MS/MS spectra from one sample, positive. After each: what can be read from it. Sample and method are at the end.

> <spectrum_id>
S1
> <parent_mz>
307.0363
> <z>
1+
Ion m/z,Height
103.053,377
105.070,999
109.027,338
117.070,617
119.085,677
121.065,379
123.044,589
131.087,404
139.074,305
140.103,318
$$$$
Tentative composition C16H12KO4+. Another ion of the same compound would help confirm this. Elutes at 501 s.

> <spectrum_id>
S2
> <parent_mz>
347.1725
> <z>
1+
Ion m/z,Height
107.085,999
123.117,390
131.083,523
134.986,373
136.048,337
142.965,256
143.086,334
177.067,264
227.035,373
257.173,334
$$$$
Low-mass fragments fit 143.086 C11H11+, 123.117 C9H15+, 107.085 C8H11+. No formula scored well. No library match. Elutes at 501 s.

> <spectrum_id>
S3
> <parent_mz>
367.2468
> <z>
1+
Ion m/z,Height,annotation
107.049,999,C7H7O+
107.085,575,C8H11+
111.078,479,
114.984,414,
119.085,418,C9H11+
121.065,539,C8H9O+
131.082,480,
133.100,530,
137.095,545,C9H13O+
151.076,737,C9H11O2+
$$$$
Likely formula C21H34O5 ([M+H]+, ion C21H35O5+). Elutes at 502 s.

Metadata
Species: Oldenlandia diffusa
Acquired on: 6545 Q-TOF LC/MS
Preparation in this study: 50% ethanol extract; LC-Q-TOF (Agilent 6545), positive ion mode, data-dependent acquisition.
Sample: material: herbal medicine (traditional Chinese medicine) extract; extract: 50% ethanol
Project: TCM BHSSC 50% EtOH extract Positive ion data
